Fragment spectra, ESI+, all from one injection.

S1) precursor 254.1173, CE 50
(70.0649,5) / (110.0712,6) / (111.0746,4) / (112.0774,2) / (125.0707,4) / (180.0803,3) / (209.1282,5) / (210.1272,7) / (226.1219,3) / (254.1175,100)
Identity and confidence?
Precursor loses CO to 226.1219, CO2 to 210.1272. By mass alone: 110.0712 C5H8N3+, 70.0649 C4H8N+. Formula: undetermined. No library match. Observed at 169 s.

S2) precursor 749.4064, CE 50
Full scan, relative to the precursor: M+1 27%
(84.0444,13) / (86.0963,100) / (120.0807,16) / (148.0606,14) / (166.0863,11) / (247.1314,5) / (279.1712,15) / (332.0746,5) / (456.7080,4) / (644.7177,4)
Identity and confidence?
Likely formula C36H56N6O11 ([M+H]+, ion C36H57N6O11+). (p = 0.78). Observed at 170 s.
Peak assignments: m/z 84.0444 C4H6NO+; m/z 86.0963 C5H12N+; m/z 120.0807 C8H10N+; m/z 148.0606 C5H10NO4+; m/z 166.0863 C9H12NO2+

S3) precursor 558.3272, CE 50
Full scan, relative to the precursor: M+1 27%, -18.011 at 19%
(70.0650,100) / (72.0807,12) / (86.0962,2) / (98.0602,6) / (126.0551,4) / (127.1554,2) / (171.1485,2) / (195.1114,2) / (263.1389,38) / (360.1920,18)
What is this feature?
Likely CC(C)C(N)C(=O)NC(C(=O)N1CCCC1C(=O)N1CCCC1C(=O)NC(Cc1ccccc1)C(=O)O)C(C)C or a close isomer (C29H43N5O6, [M+H]+). (p = 0.78). Observed at 171 s.
Chance of each structure for C29H43N5O6 [M+H]+: 0.78 CC(C)C(N)C(=O)NC(C(=O)N1CCCC1C(=O)N1CCCC1C(=O)NC(Cc1ccccc1)C(=O)O)C(C)C; 0.22 something else
Peak assignments: m/z 70.0650 C4H8N+; m/z 72.0807 C4H10N+; m/z 98.0602 C5H8NO+; m/z 263.1389 C14H19N2O3+; m/z 360.1920 C19H26N3O4+

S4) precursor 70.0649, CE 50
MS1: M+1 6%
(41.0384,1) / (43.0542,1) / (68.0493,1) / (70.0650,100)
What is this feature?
The ion is C4H8N+. May be an in-source fragment. (p = 0.99). Observed at 170 s.
Peak assignments: m/z 41.0384 C3H5+ (CH3N lost); m/z 43.0542 C3H7+ (HCN lost); m/z 70.0650 C4H8N+ (precursor)

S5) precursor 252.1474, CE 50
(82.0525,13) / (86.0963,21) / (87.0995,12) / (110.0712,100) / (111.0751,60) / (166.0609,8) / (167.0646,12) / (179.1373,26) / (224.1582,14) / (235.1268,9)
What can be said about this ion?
By mass alone: 110.0712 C5H8N3+, 86.0963 C5H12N+. Formula: undetermined. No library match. The spectrum may be mixed. Observed at 172 s.

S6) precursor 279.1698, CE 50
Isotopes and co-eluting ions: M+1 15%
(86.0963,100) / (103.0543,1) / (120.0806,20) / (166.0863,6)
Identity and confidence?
Tentatively H-Leu-Phe-OH, CC(C)CC(N)C(=O)NC(Cc1ccccc1)C(=O)O or a related isomer (C15H22N2O3, [M+H]+). Likely class: Carboxylic acids and derivatives. (p = 0.53). Observed at 171 s.
Chance of each structure for C15H22N2O3 [M+H]+: 0.53 H-Leu-Phe-OH, CC(C)CC(N)C(=O)NC(Cc1ccccc1)C(=O)O; 0.06 H-Ile-Phe, CCC(C)C(N)C(=O)NC(Cc1ccccc1)C(=O)O; 0.41 something else
Peak assignments: m/z 86.0963 C5H12N+; m/z 120.0806 C8H10N+; m/z 166.0863 C9H12NO2+

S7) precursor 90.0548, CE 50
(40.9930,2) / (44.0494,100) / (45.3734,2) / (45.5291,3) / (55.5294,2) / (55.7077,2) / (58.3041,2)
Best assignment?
Likely formula C3H7NO2 ([M+H]+, ion C3H8NO2+). A better scan would help confirm this. (p = 0.71). Observed at 166 s.
Chance of each structure for C3H7NO2 [M+H]+: 0.31 Alanine, CC(N)C(=O)O; 0.03 Sarcosine, CNCC(=O)O; 0.03 beta-Alanine, NCCC(=O)O; 0.63 something else
Peak assignments: m/z 44.0494 C2H6N+ (CH2O2 lost)

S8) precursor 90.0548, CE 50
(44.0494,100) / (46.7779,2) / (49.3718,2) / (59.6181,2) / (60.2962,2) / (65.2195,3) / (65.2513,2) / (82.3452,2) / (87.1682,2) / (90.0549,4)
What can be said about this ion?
Likely formula C3H7NO2 ([M+H]+, ion C3H8NO2+). Likely class: Carboxylic acids and derivatives. A better scan would help confirm this. (p = 0.92). Observed at 171 s.
Chance of each structure for C3H7NO2 [M+H]+: 0.46 Alanine, CC(N)C(=O)O; 0.12 Sarcosine, CNCC(=O)O; 0.42 something else
Peak assignments: m/z 44.0494 C2H6N+ (CH2O2 lost); m/z 90.0549 C3H8NO2+ (precursor)

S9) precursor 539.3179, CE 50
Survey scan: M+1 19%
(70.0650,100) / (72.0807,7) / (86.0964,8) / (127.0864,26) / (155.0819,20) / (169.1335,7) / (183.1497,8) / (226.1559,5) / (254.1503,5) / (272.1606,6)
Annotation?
Tentatively CCC(C)C(NC(=O)C1CCCN1C(=O)CN)C(=O)NCC(=O)N1CCCC1C(=O)NC(C(=O)O)C(C)C or a related isomer (C25H42N6O7, [M+H]+). (p = 0.51). Observed at 170 s.
Chance of each structure for C25H42N6O7 [M+H]+: 0.17 CCC(C)C(NC(=O)C1CCCN1C(=O)CN)C(=O)NCC(=O)N1CCCC1C(=O)NC(C(=O)O)C(C)C; 0.05 CC(C)CC(NC(=O)C1CCCN1C(=O)CN)C(=O)NCC(=O)N1CCCC1C(=O)NC(C(=O)O)C(C)C (in silico); 0.78 something else
Peak assignments: m/z 70.0650 C4H8N+; m/z 72.0807 C4H10N+; m/z 86.0964 C5H12N+; m/z 127.0864 C6H11N2O+; m/z 155.0819 C7H11N2O2+; m/z 169.1335 C9H17N2O+; m/z 183.1497 C10H19N2O+; m/z 254.1503 C12H20N3O3+; m/z 272.1606 C12H22N3O4+

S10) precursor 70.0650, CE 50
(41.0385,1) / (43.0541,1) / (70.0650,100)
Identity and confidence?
The ion is C4H8N+. May be an in-source fragment. (p = 0.98). Observed at 166 s.
Peak assignments: m/z 41.0385 C3H5+ (CH3N lost); m/z 43.0541 C3H7+ (HCN lost); m/z 70.0650 C4H8N+ (precursor)

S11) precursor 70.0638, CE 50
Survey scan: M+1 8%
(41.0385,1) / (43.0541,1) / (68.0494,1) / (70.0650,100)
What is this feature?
Tentative composition C4H8N+. (p = 0.88). Observed at 168 s.
Peak assignments: m/z 41.0385 C3H5+ (CH3N lost); m/z 43.0541 C3H7+ (HCN lost); m/z 70.0650 C4H8N+ (precursor)

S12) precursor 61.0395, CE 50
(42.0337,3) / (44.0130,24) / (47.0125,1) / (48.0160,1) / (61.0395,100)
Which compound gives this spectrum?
Likely Urea, NC(N)=O (CH4N2O, [M+H]+). A better scan would help confirm this. (p = 0.75). Observed at 169 s.
Chance of each structure for CH4N2O [M+H]+: 0.75 Urea, NC(N)=O; 0.25 something else
Peak assignments: m/z 44.0130 CH2NO+ (NH3 lost); m/z 61.0395 CH5N2O+ (precursor)

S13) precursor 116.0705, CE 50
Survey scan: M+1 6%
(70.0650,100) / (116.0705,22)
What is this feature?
Best structure, with high confidence: Proline, O=C(O)C1CCCN1 (C5H9NO2, [M+H]+). A better scan would help confirm this. (p = 0.90). Observed at 173 s.
Chance of each structure for C5H9NO2 [M+H]+: 0.90 Proline, O=C(O)C1CCCN1; 0.10 something else
Peak assignments: m/z 70.0650 C4H8N+ pyrrolinium (proline/pyrrolidine immonium); m/z 116.0705 C5H10NO2+ (precursor)

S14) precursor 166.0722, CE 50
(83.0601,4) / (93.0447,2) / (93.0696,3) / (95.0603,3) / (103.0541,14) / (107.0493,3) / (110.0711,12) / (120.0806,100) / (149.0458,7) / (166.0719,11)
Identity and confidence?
Tentative composition C6H8N5O+. Some main peaks are unassigned, so the spectrum may be mixed. The spectrum may be mixed. Observed at 168 s.

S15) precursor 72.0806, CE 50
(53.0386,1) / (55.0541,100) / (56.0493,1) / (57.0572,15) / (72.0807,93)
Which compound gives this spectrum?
The ion is C4H10N+. May be an in-source fragment. (p = 1.00). Observed at 170 s.
Peak assignments: m/z 55.0541 C4H7+ (NH3 lost); m/z 72.0807 C4H10N+ (precursor)

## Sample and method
Sample origin: Escherichia coli
Instrument: Thermo Orbitrap Exploris 240
Dose: 4x MIC
Strain: clinical isolate
Material: culture supernatant
Time: 4 h
Project: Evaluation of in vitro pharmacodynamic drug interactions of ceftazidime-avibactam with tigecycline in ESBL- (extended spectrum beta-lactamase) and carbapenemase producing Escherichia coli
